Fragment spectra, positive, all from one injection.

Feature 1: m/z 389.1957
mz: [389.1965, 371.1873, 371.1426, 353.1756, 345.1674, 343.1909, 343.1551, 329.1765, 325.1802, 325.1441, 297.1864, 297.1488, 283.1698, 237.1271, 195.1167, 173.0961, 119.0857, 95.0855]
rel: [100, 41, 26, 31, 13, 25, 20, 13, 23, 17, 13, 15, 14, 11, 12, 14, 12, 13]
Ion formula C22H29O6+; adduct and structure open. tR 406 s.
Peak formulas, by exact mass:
m/z 389.1965 C22H29O6+ precursor
m/z 353.1756 C22H25O4+ loss of 2 H2O
m/z 343.1909 C21H27O4+ loss of CH2O2
m/z 343.1551 C20H23O5+ loss of C2H6O
m/z 325.1802 C21H25O3+ loss of CH2O2 + H2O
m/z 325.1441 C20H21O4+ loss of C2H8O2
m/z 297.1488 C19H21O3+ loss of C3H8O3
m/z 283.1698 C19H23O2+
m/z 237.1271 C17H17O+
m/z 195.1167 C15H15+
m/z 173.0961 C12H13O+
m/z 119.0857 C9H11+
m/z 95.0855 C7H11+

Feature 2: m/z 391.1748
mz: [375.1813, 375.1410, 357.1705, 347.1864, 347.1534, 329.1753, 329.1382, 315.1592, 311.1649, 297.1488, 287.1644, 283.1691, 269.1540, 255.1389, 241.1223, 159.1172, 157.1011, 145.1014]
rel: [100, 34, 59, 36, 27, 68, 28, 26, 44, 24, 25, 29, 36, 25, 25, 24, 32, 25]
Ion formula probably C21H27O7+. tR 403 s.
Peak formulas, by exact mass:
m/z 347.1864 C20H27O5+ loss of CO2
m/z 329.1753 C20H25O4+ loss of CH2O3
m/z 329.1382 C19H21O5+ loss of C2H6O2
m/z 315.1592 C19H23O4+ loss of C2H4O3
m/z 311.1649 C20H23O3+ loss of CH4O4
m/z 297.1488 C19H21O3+ loss of C2H6O4
m/z 287.1644 C18H23O3+
m/z 283.1691 C19H23O2+
m/z 269.1540 C18H21O2+
m/z 255.1389 C17H19O2+
m/z 241.1223 C16H17O2+
m/z 159.1172 C12H15+
m/z 157.1011 C12H13+
m/z 145.1014 C11H13+

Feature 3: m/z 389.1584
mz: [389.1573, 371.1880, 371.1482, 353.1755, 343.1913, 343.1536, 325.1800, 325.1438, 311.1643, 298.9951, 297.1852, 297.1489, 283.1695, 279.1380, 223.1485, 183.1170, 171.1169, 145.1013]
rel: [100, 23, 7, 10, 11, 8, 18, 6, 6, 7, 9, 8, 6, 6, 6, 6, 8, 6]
Ion formula probably C19H26NaO7+. tR 408 s.
Peak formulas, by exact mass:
m/z 389.1573 C19H26NaO7+ precursor
m/z 297.1489 C19H21O3+ loss of H5NaO4
m/z 223.1485 C17H19+
m/z 183.1170 C14H15+
m/z 171.1169 C13H15+
m/z 145.1013 C11H13+

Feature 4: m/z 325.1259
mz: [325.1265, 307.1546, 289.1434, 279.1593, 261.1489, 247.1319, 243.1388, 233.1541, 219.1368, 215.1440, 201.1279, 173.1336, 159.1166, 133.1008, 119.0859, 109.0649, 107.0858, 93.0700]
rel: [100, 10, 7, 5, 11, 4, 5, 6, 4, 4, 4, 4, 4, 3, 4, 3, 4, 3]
Ion formula probably C14H22NaO7+. This spectrum alone may not be enough to confirm it. tR 397 s.
Peak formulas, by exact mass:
m/z 325.1265 C14H22NaO7+ precursor
m/z 159.1166 C12H15+
m/z 133.1008 C10H13+
m/z 119.0859 C9H11+
m/z 109.0649 C7H9O+
m/z 107.0858 C8H11+
m/z 93.0700 C7H9+

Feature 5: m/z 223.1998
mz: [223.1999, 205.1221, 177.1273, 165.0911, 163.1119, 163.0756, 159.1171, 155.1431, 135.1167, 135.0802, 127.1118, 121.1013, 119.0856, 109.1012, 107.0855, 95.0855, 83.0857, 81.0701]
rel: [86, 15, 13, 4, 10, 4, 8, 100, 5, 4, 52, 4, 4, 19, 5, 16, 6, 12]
No confident match or formula. tR 392 s.

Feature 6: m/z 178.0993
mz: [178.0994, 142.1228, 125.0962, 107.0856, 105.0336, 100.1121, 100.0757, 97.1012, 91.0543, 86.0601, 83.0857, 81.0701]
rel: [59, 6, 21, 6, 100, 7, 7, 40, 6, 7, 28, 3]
Tentatively 8-chlorooctanamide, NC(=O)CCCCCCCCl (C8H16ClNO, [M+H]+). tR 405 s.
Peak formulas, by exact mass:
m/z 178.0994 C8H17ClNO+ precursor
m/z 142.1228 C8H16NO+ loss of HCl
m/z 100.1121 C6H14N+ loss of C2H3ClO
m/z 100.0757 C5H10NO+ loss of C3H7Cl
m/z 97.1012 C7H13+ loss of CH4ClNO
m/z 86.0601 C4H8NO+ loss of C4H9Cl
m/z 83.0857 C6H11+ loss of C2H6ClNO
Possible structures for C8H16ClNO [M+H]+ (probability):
8-chlorooctanamide, NC(=O)CCCCCCCCl 0.57
other 0.43

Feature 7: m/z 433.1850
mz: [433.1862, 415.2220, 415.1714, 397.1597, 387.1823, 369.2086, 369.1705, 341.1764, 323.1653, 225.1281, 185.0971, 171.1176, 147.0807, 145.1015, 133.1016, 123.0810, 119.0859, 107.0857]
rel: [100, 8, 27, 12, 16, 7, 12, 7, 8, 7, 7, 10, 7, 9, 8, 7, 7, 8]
C23H29O8+; most likely C23H28O8 as [M+H]+. No structure assigned. tR 404 s.
Peak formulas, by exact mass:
m/z 433.1862 C23H29O8+ precursor
m/z 369.1705 C22H25O5+ loss of CH2O2 + H2O
m/z 323.1653 C21H23O3+
m/z 225.1281 C16H17O+
m/z 185.0971 C13H13O+
m/z 171.1176 C13H15+
m/z 147.0807 C10H11O+
m/z 145.1015 C11H13+
m/z 133.1016 C10H13+
m/z 123.0810 C8H11O+
m/z 119.0859 C9H11+
m/z 107.0857 C8H11+

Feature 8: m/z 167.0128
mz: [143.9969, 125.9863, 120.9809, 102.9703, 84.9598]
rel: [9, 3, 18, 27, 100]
Reads as inorganic or metal-containing ion. tR 401 s.

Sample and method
Source given for the study: environmental samples
MS platform: Q Exactive
This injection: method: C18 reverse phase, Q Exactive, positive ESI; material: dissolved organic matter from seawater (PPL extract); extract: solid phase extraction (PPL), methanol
Study: Lab ETNP 2017 and 2018
Repository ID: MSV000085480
